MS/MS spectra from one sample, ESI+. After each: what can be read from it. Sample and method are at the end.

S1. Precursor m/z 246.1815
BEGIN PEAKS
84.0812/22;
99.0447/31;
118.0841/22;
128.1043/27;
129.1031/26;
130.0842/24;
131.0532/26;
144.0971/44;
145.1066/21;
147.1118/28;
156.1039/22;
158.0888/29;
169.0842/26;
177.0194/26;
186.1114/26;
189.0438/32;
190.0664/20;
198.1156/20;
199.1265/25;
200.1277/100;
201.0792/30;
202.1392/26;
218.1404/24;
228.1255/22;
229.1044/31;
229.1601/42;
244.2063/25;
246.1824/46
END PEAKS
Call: Small ions: 147.1118 C6H15N2O2+, 99.0447 C5H7O2+, 84.0812 C5H10N+. Often a marker: 84.0812 (lysine or pipecolate immonium); isomers are possible. Formula: undetermined. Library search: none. tR 35 s.

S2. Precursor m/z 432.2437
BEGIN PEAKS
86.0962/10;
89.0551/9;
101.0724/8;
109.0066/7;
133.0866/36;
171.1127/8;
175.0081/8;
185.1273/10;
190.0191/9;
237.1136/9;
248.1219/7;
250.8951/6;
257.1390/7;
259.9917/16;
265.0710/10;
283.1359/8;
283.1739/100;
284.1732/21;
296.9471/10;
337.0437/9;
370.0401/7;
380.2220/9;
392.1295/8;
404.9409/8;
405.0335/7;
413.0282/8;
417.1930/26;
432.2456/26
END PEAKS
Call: Small ions: 133.0866 C6H13O3+, 86.0962 C5H12N+. Often a marker: 133.0866 (polyethylene glycol unit); isomers are possible. Formula: undetermined. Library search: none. tR 135 s.

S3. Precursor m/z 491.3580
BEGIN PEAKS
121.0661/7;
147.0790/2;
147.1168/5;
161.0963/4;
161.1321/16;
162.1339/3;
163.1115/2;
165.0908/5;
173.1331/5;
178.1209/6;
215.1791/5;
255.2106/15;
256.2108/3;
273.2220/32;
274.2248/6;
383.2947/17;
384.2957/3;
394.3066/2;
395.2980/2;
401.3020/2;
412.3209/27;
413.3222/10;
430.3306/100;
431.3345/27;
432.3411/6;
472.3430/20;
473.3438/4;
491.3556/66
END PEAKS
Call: Tentative composition C29H48NO5+. What was isolated is the M+1 isotope of that ion. Confidence 0.82. tR 255 s.

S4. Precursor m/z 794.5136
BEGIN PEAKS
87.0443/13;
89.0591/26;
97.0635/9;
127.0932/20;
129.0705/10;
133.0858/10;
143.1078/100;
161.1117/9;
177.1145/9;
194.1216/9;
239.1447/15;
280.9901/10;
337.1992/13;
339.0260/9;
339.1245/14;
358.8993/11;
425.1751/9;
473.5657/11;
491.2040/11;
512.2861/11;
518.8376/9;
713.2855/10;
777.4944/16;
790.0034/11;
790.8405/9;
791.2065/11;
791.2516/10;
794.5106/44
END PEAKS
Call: Small ions: 129.0705 C10H9+, 89.0591 C4H9O2+, 87.0443 C4H7O2+. Often a marker: 89.0591 (polyethylene glycol unit); isomers are possible. Formula: undetermined. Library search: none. tR 269 s.

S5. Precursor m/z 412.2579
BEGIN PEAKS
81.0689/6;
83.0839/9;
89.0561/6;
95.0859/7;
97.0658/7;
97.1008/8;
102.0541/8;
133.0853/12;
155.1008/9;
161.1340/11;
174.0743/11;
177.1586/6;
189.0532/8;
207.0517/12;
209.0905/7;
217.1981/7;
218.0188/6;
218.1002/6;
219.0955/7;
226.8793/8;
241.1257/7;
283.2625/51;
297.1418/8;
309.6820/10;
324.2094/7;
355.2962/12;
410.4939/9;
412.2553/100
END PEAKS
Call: Small ions: 102.0541 C4H8NO2+, 97.1008 C7H13+, 95.0859 C7H11+, 81.0689 C6H9+. Formula: undetermined. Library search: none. tR 447 s.

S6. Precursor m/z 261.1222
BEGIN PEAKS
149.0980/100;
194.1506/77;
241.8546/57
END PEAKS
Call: Tentative composition C14H17N2O3+. This scan alone may not settle the call. tR 557 s.

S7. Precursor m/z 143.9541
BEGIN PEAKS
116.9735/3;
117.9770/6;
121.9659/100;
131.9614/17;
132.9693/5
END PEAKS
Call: Likely inorganic or metal-containing ion. Confidence 0.80. tR 620 s.

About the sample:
Organism: Homo sapiens
MS platform: maXis impact HD
Material: stool (fecal swab)
Extract: 90% ethanol-water
Method: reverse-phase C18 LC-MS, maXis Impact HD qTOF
Dataset: American Gut Phase 1 - Metabolomics
